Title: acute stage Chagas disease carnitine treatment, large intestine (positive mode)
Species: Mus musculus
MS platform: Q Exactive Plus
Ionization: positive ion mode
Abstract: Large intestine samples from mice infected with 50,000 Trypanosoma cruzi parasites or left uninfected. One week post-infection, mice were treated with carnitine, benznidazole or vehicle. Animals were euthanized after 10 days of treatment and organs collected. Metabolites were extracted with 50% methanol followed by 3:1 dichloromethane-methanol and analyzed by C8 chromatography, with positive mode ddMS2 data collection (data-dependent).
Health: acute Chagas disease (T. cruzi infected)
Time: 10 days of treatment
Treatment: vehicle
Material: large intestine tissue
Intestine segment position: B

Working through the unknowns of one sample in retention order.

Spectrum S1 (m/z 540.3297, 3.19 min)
104.107   1000 C5H14NO+, 86.097   287 C5H12N+, 184.073   258 C5H15NO4P+, 125.000   171 C2H6O4P+, 538.426   169, 60.081   129 C3H10N+, 105.111   70, 98.985   54 H4O4P+, 355.319   50, 71.074   48, 88.040   43 C3H6NO2+, 57.071   40 C4H9+, 71.086   29, 102.055   27, 155.010   27, 87.100   22, 56.050   22, 185.077   20, 106.050   20, 85.102   17, 397.359   13, 69.070   12, 95.086   12, 57.034   11, 58.066   11
Call: Tentatively the lipid LPS 19:0 (C25H50NO9P, [M+H]+).

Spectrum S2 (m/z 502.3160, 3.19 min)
133.101   1000 C10H13+, 149.096   294 C10H13O+, 91.055   237 C7H7+ benzyl/tropylium, 189.112   175 C9H17O4+, 171.101   170 C9H15O3+, 57.071   116 C4H9+, 81.070   109 C6H9+, 461.264   102, 111.081   102 C7H11O+, 134.105   102, 85.029   93 C4H5O2+, 79.055   93 C6H7+, 85.065   89 C5H9O+, 59.050   86 C3H7O+, 153.091   83 C9H13O2+, 127.075   77 C7H11O2+, 67.055   75 C5H7+, 69.070   71 C5H9+, 105.070   65 C8H9+, 55.055   65 C4H7+, 57.034   62 C3H5O+, 93.070   62 C7H9+, 109.065   54 C7H9O+, 69.034   48 C4H5O+, 341.304   45, 83.086   44 C6H11+, 95.086   43 C7H11+, 147.080   41 C10H11O+, 361.273   39, 150.100   34, 443.254   34, 337.200   33, 125.096   32, 87.044   30, 107.086   27, 120.966   27
Call: [M+NH4]+ of C29H40O6, probably CCCc1ccc(C2OC(C(O)CO)C3OC(c4ccc(CCC)cc4)OC(CCC)C3O2)cc1.
Chance of each structure for C29H40O6 [M+NH4]+: 0.80 CCCc1ccc(C2OC(C(O)CO)C3OC(c4ccc(CCC)cc4)OC(CCC)C3O2)cc1; 0.20 not listed

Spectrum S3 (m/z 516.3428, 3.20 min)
473.300   1000 C23H47NaO6P+, 104.107   643 C5H14NO+, 516.343   367 precursor, 459.248   277, 176.992   202 C3H7NaO5P+, 474.303   199, 86.097   153 C5H12N+, 146.982   107 C2H5NaO4P+, 475.314   104, 455.291   78 C23H45NaO5P+, 57.071   72 C4H9+, 120.966   67, 95.086   61 C7H11+, 81.070   61 C6H9+, 145.998   55 C2H6NNaO3P+, 67.055   52 C5H7+, 313.273   50 C19H37O3+, 60.081   47 C3H10N+, 364.356   41 C22H47NNaO+, 195.003   39, 346.345   23, 500.353   23, 59.050   23, 71.086   23, 184.073   20, 79.054   20, 69.070   20, 98.984   19, 155.010   18, 57.034   17, 55.055   17, 133.101   17, 514.423   15, 457.302   15, 363.288   14, 83.086   14
Call: Probably LPC O-17:1, C25H52NO6P, as [M+Na]+.

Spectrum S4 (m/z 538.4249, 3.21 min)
104.107   1000 C5H14NO+, 86.097   319 C5H12N+, 538.424   225 precursor, 184.073   211 C5H15NO4P+, 125.000   192 C2H6O4P+, 60.081   136 C3H10N+, 105.111   47, 71.074   43, 98.985   38, 396.354   35, 57.071   26, 62.061   18, 71.086   15, 56.050   14, 87.100   14, 58.066   12, 355.322   12, 69.070   11, 185.077   11, 155.011   11, 85.102   10, 395.352   10
Call: Likely formula C28H60NO6P ([M+H]+, ion C28H61NO6P+). Likely class: Glycerophospholipids.

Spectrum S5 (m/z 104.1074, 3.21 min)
104.107   1000 precursor, 60.081   245 C3H10N+, 60.045   117 C2H6NO+, 58.066   94 C3H8N+, 102.092   47, 87.044   36, 59.074   22, 86.060   16, 88.040   16, 56.050   15 C3H6N+, 61.011   13, 69.034   12, 87.068   9, 85.029   9, 61.085   8, 62.930   7, 79.055   7
Call: Best ion formula, uncertain: C5H14NO+. May be an in-source fragment.

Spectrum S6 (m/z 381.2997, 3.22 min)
81.070   1000 C6H9+, 95.086   859 C7H11+, 67.055   826 C5H7+, 93.070   628 C7H9+, 289.252   626 C20H33O+, 79.055   473 C6H7+, 107.086   396 C8H11+, 121.101   351 C9H13+, 109.101   329 C8H13+, 131.086   294 C10H11+, 105.070   289 C8H9+, 381.297   288 precursor, 91.055   284 C7H7+, 55.055   240 C4H7+, 69.070   209 C5H9+, 135.117   205 C10H15+, 119.086   199 C9H11+, 271.242   189 C20H31+, 145.101   178 C11H13+, 133.101   171 C10H13+, 57.071   168 C4H9+, 83.086   165 C6H11+, 290.256   158, 113.000   156, 123.117   135 C9H15+, 117.070   126 C9H9+, 149.133   119 C11H17+, 159.117   118 C12H15+, 169.026   108, 173.133   95 C13H17+, 72.081   91, 191.179   89 C14H23+, 363.288   86, 161.132   79 C12H17+, 147.116   76 C11H15+, 177.163   76
Call: Likely formula C23H40O4 ([M+H]+, ion C23H41O4+). Likely class: Glycerolipids.

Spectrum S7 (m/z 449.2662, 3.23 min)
153.041   1000, 169.026   799 C4H10O5P+, 113.000   791 CH6O4P+, 447.330   410, 337.273   343 C21H37O3+, 137.060   321 C8H9O2+, 81.070   297 C6H9+, 67.055   279 C5H7+, 95.086   274 C7H11+, 137.046   249, 155.010   214 C3H8O5P+, 98.985   209 H4O4P+, 154.025   164, 69.071   151 C5H9+, 55.055   149 C4H7+, 110.035   135, 57.034   129 C3H5O+, 136.014   124, 389.341   121, 109.101   115 C8H13+, 57.071   113 C4H9+, 83.086   107 C6H11+, 449.266   99 precursor, 338.276   91, 137.000   86 C3H6O4P+, 263.237   84 C18H31O+, 93.070   80 C7H9+, 79.055   78 C6H7+, 136.076   74, 154.044   72, 71.086   64 C5H11+, 91.055   58 C7H7+, 97.101   56 C7H13+, 182.081   51, 107.086   47 C8H11+, 245.226   47 C18H29+
Call: Best ion formula, uncertain: C22H42O7P+.

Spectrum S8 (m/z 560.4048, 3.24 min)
104.107   1000 C5H14NO+, 86.097   373 C5H12N+, 501.333   345 C25H51NaO6P+, 560.407   269 precursor, 502.336   97, 146.982   86 C2H5NaO4P+, 60.081   74 C3H10N+, 421.366   72 C25H50NaO3+, 125.000   64, 71.074   53, 184.073   50, 105.110   34, 95.086   27, 67.055   27, 62.061   27, 81.070   27, 56.050   21, 55.055   21, 69.070   20, 57.070   19, 98.984   18, 58.066   17, 71.086   11, 181.027   11
Call: Probably LPC O-20:0, C28H60NO6P, as [M+Na]+.
